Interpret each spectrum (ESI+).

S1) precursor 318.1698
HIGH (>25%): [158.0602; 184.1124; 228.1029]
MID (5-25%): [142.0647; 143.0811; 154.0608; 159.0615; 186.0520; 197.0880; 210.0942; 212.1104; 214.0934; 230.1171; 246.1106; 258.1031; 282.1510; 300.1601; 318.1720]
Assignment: Ion formula C18H24NO4+; adduct and structure open. A better scan would help confirm this. Retention 210 s.
Assigned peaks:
318.1720 C18H24NO4+ precursor
300.1601 C18H22NO3+ loss of H2O
230.1171 C14H16NO2+ loss of C4H8O2
228.1029 C14H14NO2+ loss of C4H10O2
184.1124 C13H14N+
158.0602 C10H8NO+
142.0647 C10H8N+

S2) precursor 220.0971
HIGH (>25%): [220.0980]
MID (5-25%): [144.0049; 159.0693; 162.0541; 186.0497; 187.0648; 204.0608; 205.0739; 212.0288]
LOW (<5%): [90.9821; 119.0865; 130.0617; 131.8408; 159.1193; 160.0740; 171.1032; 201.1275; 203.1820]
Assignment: Ion formula C12H14NO3+; adduct and structure open. Retention 233 s.

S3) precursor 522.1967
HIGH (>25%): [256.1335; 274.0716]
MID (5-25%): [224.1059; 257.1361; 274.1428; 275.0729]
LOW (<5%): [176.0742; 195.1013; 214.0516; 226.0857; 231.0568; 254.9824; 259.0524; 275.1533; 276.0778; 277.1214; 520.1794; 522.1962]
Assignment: Best ion formula, uncertain: C25H32NO11+. A better scan would help confirm this. Retention 222 s.
Assigned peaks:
522.1962 C25H32NO11+ precursor
274.0716 C14H12NO5+
256.1335 C16H18NO2+
226.0857 C14H12NO2+

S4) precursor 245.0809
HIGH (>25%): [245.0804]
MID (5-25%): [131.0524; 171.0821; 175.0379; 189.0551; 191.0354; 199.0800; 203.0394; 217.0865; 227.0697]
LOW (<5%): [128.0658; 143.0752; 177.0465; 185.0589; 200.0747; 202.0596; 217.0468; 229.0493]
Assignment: Ion formula C14H13O4+; adduct and structure open. Retention 228 s.

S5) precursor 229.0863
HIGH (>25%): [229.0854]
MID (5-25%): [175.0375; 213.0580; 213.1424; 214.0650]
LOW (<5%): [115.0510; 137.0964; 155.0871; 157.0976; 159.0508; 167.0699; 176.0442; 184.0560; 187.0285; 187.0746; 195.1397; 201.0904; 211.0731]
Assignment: Ion formula C14H13O3+; adduct and structure open. May be an in-source fragment. Retention 215 s.

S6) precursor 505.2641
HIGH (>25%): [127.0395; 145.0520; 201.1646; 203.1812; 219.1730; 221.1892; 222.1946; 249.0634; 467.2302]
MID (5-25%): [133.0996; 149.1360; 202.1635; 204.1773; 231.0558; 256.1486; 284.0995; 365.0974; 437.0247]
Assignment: Best ion formula, uncertain: C24H41O11+. Retention 207 s.

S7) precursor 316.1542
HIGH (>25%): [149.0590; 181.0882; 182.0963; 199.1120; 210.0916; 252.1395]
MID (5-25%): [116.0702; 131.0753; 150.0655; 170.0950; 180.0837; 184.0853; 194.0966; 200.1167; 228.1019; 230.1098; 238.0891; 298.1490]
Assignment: Ion C18H22NO4+, likely [M+H]+ of C18H21NO4; structure open. Retention 204 s.
Assigned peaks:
228.1019 C14H14NO2+ loss of C4H8O2
210.0916 C14H12NO+
199.1120 C14H15O+
194.0966 C14H12N+
182.0963 C13H12N+
181.0882 C13H11N+•
149.0590 C9H9O2+
116.0702 C5H10NO2+
Candidates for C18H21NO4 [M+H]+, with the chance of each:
Cephalotaxine, COC1=CC23CCCN2CCc2cc4c(cc2C3C1O)OCO4 20%
CCOC(=O)C1c2[nH]c3ccccc3c2CCC1(C)C(=O)OC 4%
CCc1cccc2c3c([nH]c12)C(CC)(CC(=O)OC)OCC3=O 4%
other 72%

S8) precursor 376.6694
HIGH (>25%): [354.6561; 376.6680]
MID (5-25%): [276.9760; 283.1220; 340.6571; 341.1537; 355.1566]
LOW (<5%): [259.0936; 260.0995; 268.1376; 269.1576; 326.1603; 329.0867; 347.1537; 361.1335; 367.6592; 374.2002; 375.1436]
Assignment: Likely inorganic or metal-containing ion. A better scan would help confirm this. Retention 219 s.

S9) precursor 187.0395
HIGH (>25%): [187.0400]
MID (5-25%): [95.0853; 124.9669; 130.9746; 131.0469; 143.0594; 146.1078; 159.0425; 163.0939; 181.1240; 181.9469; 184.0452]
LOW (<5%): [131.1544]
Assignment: Ion formula C11H7O3+; adduct and structure open. A better scan would help confirm this. Retention 220 s.

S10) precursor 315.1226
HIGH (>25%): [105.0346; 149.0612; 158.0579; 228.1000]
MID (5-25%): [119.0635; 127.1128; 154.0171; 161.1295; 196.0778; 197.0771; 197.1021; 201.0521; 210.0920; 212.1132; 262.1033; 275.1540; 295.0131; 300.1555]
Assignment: Best ion formula, uncertain: C18H19O5+. Some main peaks are unassigned, so the spectrum may be mixed. Retention 209 s.

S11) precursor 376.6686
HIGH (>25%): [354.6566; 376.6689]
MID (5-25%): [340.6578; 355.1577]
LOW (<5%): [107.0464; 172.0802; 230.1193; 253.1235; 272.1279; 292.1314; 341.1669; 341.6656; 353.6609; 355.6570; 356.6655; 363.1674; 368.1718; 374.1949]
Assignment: Likely inorganic or metal-containing ion. A better scan would help confirm this. Retention 216 s.

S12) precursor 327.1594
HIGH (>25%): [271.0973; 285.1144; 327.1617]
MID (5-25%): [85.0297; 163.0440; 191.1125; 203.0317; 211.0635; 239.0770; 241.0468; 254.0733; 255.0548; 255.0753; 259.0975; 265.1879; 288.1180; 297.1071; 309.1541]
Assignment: Mass differences fit C4H8 to 271.0973, C5H8 to 259.0975. Retention 204 s.

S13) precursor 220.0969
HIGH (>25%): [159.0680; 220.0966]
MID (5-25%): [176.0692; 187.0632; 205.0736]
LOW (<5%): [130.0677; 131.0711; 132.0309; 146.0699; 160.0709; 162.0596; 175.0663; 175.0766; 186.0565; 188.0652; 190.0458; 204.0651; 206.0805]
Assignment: Ion formula C12H14NO3+; adduct and structure open. A better scan would help confirm this. Retention 230 s.
Assigned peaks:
220.0966 C12H14NO3+ precursor
206.0805 C11H12NO3+ loss of CH2
205.0736 C11H11NO3+•
204.0651 C11H10NO3+ loss of CH4
187.0632 C11H9NO2+•
159.0680 C10H9NO+•
131.0711 C6H11O3+ loss of C6H3N

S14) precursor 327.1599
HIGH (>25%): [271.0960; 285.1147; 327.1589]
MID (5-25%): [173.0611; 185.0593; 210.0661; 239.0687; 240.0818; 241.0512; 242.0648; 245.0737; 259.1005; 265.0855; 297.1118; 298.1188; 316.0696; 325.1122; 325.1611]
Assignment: Best ion formula, uncertain: C20H23O4+. A better scan would help confirm this. Retention 213 s.

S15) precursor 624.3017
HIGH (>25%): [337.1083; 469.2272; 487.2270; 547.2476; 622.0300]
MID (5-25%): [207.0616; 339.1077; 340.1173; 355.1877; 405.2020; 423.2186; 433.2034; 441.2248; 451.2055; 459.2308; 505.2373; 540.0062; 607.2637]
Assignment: Best ion formula, uncertain: C31H46NO12+. A better scan would help confirm this. Retention 228 s.

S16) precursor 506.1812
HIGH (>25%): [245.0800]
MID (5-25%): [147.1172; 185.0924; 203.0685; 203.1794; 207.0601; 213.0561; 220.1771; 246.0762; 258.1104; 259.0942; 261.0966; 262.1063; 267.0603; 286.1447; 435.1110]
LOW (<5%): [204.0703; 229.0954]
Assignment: Best ion formula, uncertain: C28H28NO8+. Retention 233 s.
Assigned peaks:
286.1447 C17H20NO3+
261.0966 C11H17O7+
246.0762 C13H12NO4+
245.0800 C14H13O4+
147.1172 C11H15+

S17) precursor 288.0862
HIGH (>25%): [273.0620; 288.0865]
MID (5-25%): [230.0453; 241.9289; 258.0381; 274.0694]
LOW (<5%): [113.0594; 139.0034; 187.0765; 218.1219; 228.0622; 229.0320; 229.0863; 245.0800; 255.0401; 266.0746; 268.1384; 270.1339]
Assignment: Ion formula C15H14NO5+; adduct and structure open. A better scan would help confirm this. Retention 218 s.

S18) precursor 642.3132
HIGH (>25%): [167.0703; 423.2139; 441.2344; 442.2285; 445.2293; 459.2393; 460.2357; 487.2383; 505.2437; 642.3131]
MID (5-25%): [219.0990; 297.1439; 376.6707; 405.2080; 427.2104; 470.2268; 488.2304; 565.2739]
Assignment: Best ion formula, uncertain: C31H48NO13+. Another ion of the same compound would help confirm this. Retention 215 s.
Assigned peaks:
642.3131 C31H48NO13+ precursor
565.2739 C25H43NO13+•
505.2437 C27H37O9+
487.2383 C20H39O13+
459.2393 C26H35O7+
445.2293 C18H37O12+
442.2285 C18H36NO11+
441.2344 C19H37O11+
167.0703 C9H11O3+

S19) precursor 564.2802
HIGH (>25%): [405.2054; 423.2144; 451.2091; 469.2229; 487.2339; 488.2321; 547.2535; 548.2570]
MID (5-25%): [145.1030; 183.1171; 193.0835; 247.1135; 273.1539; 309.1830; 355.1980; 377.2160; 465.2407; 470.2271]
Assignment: Best ion formula, uncertain: C29H42NO10+. A better scan would help confirm this. Retention 221 s.
Assigned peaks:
547.2535 C29H39O10+ loss of NH3
487.2339 C27H35O8+ loss of C2H7NO2
469.2229 C27H33O7+ loss of C2H9NO3
405.2054 C26H29O4+
377.2160 C18H33O8+
355.1980 C18H29NO6+•
183.1171 C14H15+

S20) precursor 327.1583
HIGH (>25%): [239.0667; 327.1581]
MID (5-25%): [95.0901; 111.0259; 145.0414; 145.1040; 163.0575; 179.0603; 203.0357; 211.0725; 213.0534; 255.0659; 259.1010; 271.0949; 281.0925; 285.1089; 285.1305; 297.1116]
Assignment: Ion formula C20H23O4+; adduct and structure open. A better scan would help confirm this. Some main peaks are unassigned, so the spectrum may be mixed. Retention 203 s.

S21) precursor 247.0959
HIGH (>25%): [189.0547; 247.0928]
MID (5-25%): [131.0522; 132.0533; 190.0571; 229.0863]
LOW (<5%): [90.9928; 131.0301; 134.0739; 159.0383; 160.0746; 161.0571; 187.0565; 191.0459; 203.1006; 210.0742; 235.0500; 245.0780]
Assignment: Tentatively Diallyl phthalate, C=CCOC(=O)c1ccccc1C(=O)OCC=C (C14H14O4, [M+H]+). A better scan would help confirm this. Retention 227 s.
Assigned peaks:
229.0863 C14H13O3+ loss of H2O
189.0547 C11H9O3+ loss of C3H6O
Candidates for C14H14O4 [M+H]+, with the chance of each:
Diallyl phthalate, C=CCOC(=O)c1ccccc1C(=O)OCC=C 51%
other 49%

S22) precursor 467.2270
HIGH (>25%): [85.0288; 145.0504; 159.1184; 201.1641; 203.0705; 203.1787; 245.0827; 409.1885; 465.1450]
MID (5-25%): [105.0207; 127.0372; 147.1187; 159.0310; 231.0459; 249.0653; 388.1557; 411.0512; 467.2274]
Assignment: Best ion formula, uncertain: C24H35O9+. A better scan would help confirm this. Retention 209 s.
Assigned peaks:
467.2274 C24H35O9+ precursor
203.1787 C15H23+
203.0705 C12H11O3+
201.1641 C15H21+
145.0504 C6H9O4+
85.0288 C4H5O2+

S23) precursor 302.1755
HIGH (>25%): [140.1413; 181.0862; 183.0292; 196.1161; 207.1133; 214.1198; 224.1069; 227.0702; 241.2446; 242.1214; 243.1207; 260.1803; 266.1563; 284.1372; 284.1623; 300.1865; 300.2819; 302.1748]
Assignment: Ion formula C18H24NO3+; adduct and structure open. A better scan would help confirm this. Some main peaks are unassigned, so the spectrum may be mixed. Retention 224 s.

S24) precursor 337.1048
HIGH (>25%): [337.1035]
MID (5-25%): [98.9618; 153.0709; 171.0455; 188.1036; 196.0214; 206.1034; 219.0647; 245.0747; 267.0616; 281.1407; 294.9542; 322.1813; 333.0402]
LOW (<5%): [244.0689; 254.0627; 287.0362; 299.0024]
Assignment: Best ion formula, uncertain: C18H18NaO5+. Another ion of the same compound would help confirm this. Retention 230 s.

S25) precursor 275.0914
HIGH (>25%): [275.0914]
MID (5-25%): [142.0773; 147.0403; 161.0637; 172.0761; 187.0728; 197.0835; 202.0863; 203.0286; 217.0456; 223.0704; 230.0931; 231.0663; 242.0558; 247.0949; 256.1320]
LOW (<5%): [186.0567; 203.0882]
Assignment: Best ion formula, uncertain: C15H15O5+. A better scan would help confirm this. Retention 221 s.

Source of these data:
Organism: Citrus sinensis
Mass spectrometer: maXis 4G
Preparation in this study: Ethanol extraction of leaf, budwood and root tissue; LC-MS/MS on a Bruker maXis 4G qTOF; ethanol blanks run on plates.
Sample: disease rating: 1; health: Survivor; material: Roots; strain: Hamlin scion; setting: orchard grove; genotype: rootstock Swingle; extract: ethanol
Data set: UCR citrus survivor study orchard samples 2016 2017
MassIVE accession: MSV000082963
